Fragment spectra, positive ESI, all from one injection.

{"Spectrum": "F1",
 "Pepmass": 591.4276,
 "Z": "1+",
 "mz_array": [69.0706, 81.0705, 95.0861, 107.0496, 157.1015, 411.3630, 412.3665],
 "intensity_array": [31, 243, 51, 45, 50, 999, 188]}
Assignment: Low-mass fragments fit 157.1015 C12H13+, 95.0861 C7H11+, 81.0705 C6H9+. No confident formula. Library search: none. Elutes at 467 s.

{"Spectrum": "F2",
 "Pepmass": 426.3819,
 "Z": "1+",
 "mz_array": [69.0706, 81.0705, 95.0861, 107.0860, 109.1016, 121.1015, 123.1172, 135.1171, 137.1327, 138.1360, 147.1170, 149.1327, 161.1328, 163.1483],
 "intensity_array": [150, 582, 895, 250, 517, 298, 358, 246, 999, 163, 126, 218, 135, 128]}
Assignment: Low-mass fragments fit 163.1483 C12H19+, 161.1328 C12H17+, 149.1327 C11H17+, 137.1327 C10H17+, 109.1016 C8H13+, 107.0860 C8H11+, 95.0861 C7H11+, 81.0705 C6H9+, 69.0706 C5H9+. No confident formula. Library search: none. Elutes at 476 s.

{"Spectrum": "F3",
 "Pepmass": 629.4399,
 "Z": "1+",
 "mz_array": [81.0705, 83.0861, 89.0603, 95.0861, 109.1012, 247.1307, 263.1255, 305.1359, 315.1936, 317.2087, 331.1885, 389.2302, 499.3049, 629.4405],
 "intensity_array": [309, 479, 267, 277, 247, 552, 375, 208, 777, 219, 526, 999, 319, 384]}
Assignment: Low-mass fragments fit 109.1012 C8H13+, 95.0861 C7H11+, 89.0603 C4H9O2+, 83.0861 C6H11+, 81.0705 C6H9+. No confident formula. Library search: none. Elutes at 482 s.

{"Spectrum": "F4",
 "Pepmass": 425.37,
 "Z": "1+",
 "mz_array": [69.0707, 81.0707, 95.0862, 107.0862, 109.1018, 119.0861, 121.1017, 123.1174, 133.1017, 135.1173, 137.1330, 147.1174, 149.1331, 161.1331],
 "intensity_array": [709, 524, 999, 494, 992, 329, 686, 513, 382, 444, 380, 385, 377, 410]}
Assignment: Low-mass fragments fit 161.1331 C12H17+, 149.1331 C11H17+, 137.1330 C10H17+, 119.0861 C9H11+, 109.1018 C8H13+, 107.0862 C8H11+, 95.0862 C7H11+, 81.0707 C6H9+, 69.0707 C5H9+. No confident formula. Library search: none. Elutes at 488 s.

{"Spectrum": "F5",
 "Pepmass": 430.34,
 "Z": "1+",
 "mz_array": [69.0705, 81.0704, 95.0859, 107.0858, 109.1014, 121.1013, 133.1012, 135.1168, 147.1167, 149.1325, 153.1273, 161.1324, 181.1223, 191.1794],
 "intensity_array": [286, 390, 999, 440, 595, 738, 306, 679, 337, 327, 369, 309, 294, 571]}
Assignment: Tentative composition C28H45O3+. What was isolated is the M+1 isotope of that ion. Elutes at 488 s.

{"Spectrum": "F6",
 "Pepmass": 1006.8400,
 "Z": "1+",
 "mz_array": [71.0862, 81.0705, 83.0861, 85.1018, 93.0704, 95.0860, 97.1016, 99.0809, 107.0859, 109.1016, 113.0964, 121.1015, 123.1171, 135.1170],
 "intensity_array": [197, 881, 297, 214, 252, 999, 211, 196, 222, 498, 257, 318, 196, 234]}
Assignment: Low-mass fragments fit 113.0964 C7H13O+, 109.1016 C8H13+, 107.0859 C8H11+, 99.0809 C6H11O+, 97.1016 C7H13+, 95.0860 C7H11+, 93.0704 C7H9+, 85.1018 C6H13+, 83.0861 C6H11+, 81.0705 C6H9+, 71.0862 C5H11+. No confident formula. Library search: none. Elutes at 481 s.

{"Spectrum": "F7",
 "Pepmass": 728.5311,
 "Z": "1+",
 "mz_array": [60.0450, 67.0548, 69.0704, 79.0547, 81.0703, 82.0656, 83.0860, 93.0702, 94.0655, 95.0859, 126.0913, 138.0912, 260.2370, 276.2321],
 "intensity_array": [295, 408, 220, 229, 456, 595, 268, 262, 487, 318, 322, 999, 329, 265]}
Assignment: Low-mass fragments fit 95.0859 C7H11+, 94.0655 C6H8N+, 93.0702 C7H9+, 83.0860 C6H11+, 82.0656 C5H8N+, 81.0703 C6H9+, 79.0547 C6H7+, 69.0704 C5H9+, 67.0548 C5H7+, 60.0450 C2H6NO+. No confident formula. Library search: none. Elutes at 480 s.

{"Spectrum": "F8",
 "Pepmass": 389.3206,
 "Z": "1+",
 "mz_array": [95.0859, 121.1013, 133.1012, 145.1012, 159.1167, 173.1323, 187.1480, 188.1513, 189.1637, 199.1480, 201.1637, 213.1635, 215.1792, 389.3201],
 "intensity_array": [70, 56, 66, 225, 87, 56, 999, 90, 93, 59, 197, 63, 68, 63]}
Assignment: Low-mass fragments fit 173.1323 C13H17+, 95.0859 C7H11+. No confident formula. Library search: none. Elutes at 471 s.

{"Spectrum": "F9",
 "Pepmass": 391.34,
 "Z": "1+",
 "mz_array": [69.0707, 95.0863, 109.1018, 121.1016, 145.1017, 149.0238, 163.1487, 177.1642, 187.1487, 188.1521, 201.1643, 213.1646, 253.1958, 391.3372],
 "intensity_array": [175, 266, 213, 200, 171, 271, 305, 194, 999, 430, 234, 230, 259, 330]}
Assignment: Low-mass fragments fit 163.1487 C12H19+, 109.1018 C8H13+, 95.0863 C7H11+, 69.0707 C5H9+. No confident formula. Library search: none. Elutes at 471 s.

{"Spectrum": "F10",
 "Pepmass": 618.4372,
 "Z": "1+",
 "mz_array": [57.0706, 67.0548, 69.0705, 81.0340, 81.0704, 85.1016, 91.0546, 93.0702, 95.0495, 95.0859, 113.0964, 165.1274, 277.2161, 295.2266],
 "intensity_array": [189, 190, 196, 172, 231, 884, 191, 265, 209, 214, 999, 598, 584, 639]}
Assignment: Low-mass fragments fit 95.0859 C7H11+, 95.0495 C6H7O+, 93.0702 C7H9+, 91.0546 C7H7+, 85.1016 C6H13+, 81.0704 C6H9+, 81.0340 C5H5O+, 69.0705 C5H9+, 67.0548 C5H7+, 57.0706 C4H9+. No confident formula. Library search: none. Elutes at 484 s.

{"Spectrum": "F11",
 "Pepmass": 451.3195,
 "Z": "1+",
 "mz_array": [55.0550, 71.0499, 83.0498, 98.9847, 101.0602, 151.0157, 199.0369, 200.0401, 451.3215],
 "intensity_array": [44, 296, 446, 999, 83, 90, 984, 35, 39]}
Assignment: Low-mass fragments fit 101.0602 C5H9O2+, 83.0498 C5H7O+, 71.0499 C4H7O+. No confident formula. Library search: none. Elutes at 476 s.

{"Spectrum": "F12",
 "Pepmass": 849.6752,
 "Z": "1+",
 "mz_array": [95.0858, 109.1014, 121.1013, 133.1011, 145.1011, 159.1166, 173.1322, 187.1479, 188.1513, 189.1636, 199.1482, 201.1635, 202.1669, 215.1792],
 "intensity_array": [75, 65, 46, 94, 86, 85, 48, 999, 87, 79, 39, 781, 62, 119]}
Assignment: Low-mass fragments fit 109.1014 C8H13+, 95.0858 C7H11+. No confident formula. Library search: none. Elutes at 475 s.

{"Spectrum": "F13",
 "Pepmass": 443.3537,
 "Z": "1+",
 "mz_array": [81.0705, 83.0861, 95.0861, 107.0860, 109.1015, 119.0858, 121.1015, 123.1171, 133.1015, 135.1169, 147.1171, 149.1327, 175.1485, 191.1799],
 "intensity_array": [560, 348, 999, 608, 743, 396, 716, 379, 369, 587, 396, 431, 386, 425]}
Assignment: Low-mass fragments fit 149.1327 C11H17+, 119.0858 C9H11+, 109.1015 C8H13+, 107.0860 C8H11+, 95.0861 C7H11+, 83.0861 C6H11+, 81.0705 C6H9+. No confident formula. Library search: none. Elutes at 468 s.

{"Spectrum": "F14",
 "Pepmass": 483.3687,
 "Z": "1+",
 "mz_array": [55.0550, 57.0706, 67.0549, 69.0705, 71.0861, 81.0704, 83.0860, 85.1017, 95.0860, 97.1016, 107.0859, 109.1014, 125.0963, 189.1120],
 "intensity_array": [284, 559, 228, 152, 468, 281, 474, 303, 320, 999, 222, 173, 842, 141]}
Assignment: Low-mass fragments fit 109.1014 C8H13+, 107.0859 C8H11+, 97.1016 C7H13+, 95.0860 C7H11+, 85.1017 C6H13+, 83.0860 C6H11+, 81.0704 C6H9+, 71.0861 C5H11+, 69.0705 C5H9+, 67.0549 C5H7+, 57.0706 C4H9+, 55.0550 C4H7+. No confident formula. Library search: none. Elutes at 473 s.

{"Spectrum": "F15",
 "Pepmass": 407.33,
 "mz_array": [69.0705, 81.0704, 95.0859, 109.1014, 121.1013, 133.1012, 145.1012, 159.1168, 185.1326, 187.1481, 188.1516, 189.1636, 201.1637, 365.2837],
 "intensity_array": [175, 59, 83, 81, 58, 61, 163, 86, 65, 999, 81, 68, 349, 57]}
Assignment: Low-mass fragments fit 109.1014 C8H13+, 95.0859 C7H11+, 81.0704 C6H9+, 69.0705 C5H9+. No confident formula. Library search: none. Elutes at 471 s.

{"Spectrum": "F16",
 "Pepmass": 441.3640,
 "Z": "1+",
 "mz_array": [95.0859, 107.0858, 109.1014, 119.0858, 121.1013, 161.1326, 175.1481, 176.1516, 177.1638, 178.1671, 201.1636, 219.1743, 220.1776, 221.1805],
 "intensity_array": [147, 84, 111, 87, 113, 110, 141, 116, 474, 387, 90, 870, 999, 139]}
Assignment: Tentative composition C30H47O2+. What was isolated is the M+2 isotope of that ion. Elutes at 471 s.

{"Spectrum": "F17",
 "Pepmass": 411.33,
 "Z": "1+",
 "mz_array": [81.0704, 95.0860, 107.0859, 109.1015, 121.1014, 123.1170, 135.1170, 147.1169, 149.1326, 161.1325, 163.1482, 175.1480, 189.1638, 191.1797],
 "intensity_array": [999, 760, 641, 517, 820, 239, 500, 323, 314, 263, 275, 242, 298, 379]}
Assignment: Low-mass fragments fit 163.1482 C12H19+, 161.1325 C12H17+, 149.1326 C11H17+, 109.1015 C8H13+, 107.0859 C8H11+, 95.0860 C7H11+, 81.0704 C6H9+. No confident formula. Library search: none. Elutes at 467 s.

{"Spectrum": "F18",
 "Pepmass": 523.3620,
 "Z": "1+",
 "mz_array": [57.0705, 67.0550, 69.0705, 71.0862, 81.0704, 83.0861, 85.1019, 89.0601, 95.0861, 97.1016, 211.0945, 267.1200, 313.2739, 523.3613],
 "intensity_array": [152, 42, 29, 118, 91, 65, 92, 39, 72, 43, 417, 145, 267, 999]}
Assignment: Low-mass fragments fit 97.1016 C7H13+, 95.0861 C7H11+, 89.0601 C4H9O2+, 85.1019 C6H13+, 83.0861 C6H11+, 81.0704 C6H9+, 71.0862 C5H11+, 69.0705 C5H9+, 67.0550 C5H7+, 57.0705 C4H9+. No confident formula. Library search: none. Elutes at 473 s.

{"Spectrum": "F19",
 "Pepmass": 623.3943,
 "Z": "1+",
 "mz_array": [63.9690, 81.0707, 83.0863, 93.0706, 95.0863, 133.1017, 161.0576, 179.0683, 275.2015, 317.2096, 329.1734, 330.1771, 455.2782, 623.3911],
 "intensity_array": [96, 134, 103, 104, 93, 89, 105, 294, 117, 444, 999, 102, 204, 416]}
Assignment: Low-mass fragments fit 95.0863 C7H11+, 93.0706 C7H9+, 83.0863 C6H11+, 81.0707 C6H9+. No confident formula. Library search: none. Elutes at 483 s.

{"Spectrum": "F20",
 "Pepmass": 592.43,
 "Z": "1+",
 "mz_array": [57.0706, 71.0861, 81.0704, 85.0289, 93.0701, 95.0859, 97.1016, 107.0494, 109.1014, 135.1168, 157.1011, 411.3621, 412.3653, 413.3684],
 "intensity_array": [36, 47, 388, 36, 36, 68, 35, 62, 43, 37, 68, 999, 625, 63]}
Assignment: C35H59O7+; most likely C35H58O7 as [M+H]+. No structure assigned. What was isolated is the M+1 isotope of that ion. Elutes at 468 s.

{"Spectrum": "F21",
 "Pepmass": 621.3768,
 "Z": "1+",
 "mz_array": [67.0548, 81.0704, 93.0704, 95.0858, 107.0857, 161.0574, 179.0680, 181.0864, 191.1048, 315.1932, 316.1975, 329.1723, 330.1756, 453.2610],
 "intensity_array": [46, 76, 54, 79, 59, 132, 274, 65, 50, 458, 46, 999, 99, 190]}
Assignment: Low-mass fragments fit 107.0857 C8H11+, 95.0858 C7H11+, 93.0704 C7H9+, 81.0704 C6H9+. No confident formula. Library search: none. Elutes at 473 s.

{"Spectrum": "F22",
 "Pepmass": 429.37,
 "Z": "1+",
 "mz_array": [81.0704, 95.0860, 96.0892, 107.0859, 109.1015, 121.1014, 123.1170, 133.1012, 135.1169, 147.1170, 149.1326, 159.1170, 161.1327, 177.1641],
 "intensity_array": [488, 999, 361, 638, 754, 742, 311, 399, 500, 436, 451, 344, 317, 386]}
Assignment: Low-mass fragments fit 161.1327 C12H17+, 149.1326 C11H17+, 109.1015 C8H13+, 107.0859 C8H11+, 95.0860 C7H11+, 81.0704 C6H9+. No confident formula. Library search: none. Elutes at 466 s.

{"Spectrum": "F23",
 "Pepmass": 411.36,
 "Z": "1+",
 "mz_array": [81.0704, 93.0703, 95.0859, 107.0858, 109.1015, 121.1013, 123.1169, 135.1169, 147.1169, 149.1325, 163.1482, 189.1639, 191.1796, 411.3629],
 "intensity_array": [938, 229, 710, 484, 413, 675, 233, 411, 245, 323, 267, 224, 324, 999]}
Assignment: Low-mass fragments fit 163.1482 C12H19+, 149.1325 C11H17+, 109.1015 C8H13+, 107.0858 C8H11+, 95.0859 C7H11+, 93.0703 C7H9+, 81.0704 C6H9+. No confident formula. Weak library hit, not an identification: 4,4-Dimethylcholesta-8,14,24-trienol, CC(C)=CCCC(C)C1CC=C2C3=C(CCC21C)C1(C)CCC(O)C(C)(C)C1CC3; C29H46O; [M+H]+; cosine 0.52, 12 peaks. Elutes at 468 s.

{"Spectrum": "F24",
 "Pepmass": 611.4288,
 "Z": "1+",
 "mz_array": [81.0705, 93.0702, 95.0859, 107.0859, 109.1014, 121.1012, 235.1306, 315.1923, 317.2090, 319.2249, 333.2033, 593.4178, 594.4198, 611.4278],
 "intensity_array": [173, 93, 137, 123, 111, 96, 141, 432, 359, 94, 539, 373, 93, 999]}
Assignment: Low-mass fragments fit 109.1014 C8H13+, 107.0859 C8H11+, 95.0859 C7H11+, 93.0702 C7H9+, 81.0705 C6H9+. No confident formula. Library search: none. Elutes at 468 s.

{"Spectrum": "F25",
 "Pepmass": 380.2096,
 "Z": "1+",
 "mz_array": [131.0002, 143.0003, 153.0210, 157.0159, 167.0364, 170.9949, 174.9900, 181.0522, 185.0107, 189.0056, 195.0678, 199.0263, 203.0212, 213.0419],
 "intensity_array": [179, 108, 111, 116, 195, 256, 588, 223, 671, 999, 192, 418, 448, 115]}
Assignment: Likely metal adduct ion. Elutes at 470 s.

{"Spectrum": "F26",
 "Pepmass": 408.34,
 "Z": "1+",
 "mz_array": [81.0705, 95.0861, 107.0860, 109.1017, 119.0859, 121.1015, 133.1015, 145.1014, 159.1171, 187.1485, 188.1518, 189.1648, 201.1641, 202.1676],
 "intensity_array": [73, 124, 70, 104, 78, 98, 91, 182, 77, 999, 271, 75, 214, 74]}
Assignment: Low-mass fragments fit 119.0859 C9H11+, 109.1017 C8H13+, 107.0860 C8H11+, 95.0861 C7H11+, 81.0705 C6H9+. No confident formula. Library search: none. Elutes at 476 s.

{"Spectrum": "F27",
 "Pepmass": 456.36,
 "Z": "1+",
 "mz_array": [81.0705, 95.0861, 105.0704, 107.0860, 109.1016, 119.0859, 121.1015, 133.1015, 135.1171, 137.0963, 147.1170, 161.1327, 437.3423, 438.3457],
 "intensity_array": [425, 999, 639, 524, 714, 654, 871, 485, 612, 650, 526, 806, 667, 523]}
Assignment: Low-mass fragments fit 161.1327 C12H17+, 119.0859 C9H11+, 109.1016 C8H13+, 107.0860 C8H11+, 105.0704 C8H9+, 95.0861 C7H11+, 81.0705 C6H9+. No confident formula. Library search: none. Elutes at 485 s.

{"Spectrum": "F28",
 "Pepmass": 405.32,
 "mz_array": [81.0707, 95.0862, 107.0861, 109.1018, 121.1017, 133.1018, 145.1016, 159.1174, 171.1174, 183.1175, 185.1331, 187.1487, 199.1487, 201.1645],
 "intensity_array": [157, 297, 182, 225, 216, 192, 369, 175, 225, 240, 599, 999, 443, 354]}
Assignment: Low-mass fragments fit 171.1174 C13H15+, 109.1018 C8H13+, 107.0861 C8H11+, 95.0862 C7H11+, 81.0707 C6H9+. No confident formula. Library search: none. Elutes at 477 s.

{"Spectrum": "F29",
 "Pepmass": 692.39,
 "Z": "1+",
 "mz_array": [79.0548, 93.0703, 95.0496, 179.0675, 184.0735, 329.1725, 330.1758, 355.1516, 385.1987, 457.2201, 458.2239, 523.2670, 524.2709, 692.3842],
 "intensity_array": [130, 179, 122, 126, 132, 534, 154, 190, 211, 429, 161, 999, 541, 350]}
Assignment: Low-mass fragments fit 95.0496 C6H7O+, 93.0703 C7H9+, 79.0548 C6H7+. No confident formula. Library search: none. Elutes at 489 s.

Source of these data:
Source: Euphorbiaceae
Instrument: Q-Exactive Plus
Preparation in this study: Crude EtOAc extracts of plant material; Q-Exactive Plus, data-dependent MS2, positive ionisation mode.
Method: Q-Exactive Plus, ddMS2, positive mode
Material: plant crude extract
Extract: ethyl acetate
Setting: New Caledonia
Study: New Caledonian Euphorbiaceae part1
Keywords: euphorbiaceae, new-caledonia
Accession: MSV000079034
